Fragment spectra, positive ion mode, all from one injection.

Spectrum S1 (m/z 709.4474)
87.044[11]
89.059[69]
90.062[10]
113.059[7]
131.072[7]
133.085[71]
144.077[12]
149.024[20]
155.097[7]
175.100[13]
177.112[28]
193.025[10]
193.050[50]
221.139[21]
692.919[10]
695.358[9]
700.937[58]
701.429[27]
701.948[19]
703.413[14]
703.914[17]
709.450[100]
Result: Ion formula probably C34H65N2O13+. Another ion of the same compound would help confirm this. Observed at 3.9 min.

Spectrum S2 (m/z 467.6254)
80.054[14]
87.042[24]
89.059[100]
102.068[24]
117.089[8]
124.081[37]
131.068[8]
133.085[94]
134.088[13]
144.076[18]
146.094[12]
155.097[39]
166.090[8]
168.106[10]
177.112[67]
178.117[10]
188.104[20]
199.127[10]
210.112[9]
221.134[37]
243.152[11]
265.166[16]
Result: Fragments with one fitting formula: 144.076 C5H10N3O2+, 89.059 C4H9O2+. Possible markers: 89.059 (polyethylene glycol unit). No confident formula. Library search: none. Observed at 3.9 min.

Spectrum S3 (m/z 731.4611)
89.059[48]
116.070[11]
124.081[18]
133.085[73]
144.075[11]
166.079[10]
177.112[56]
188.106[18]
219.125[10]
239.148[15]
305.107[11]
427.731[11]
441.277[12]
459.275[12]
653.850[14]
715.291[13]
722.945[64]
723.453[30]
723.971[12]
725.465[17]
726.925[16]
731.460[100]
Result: Fragments with one fitting formula: 133.085 C6H13O3+, 116.070 C5H10NO2+, 89.059 C4H9O2+. Possible markers: 133.085 (polyethylene glycol unit), 89.059 (polyethylene glycol unit). No confident formula. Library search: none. Observed at 3.9 min.

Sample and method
Source: Homo sapiens
MS platform: maXis
Study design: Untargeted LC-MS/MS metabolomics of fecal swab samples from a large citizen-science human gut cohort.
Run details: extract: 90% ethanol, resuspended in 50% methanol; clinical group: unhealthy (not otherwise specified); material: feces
Study: AmericanGut3K dataset
Repository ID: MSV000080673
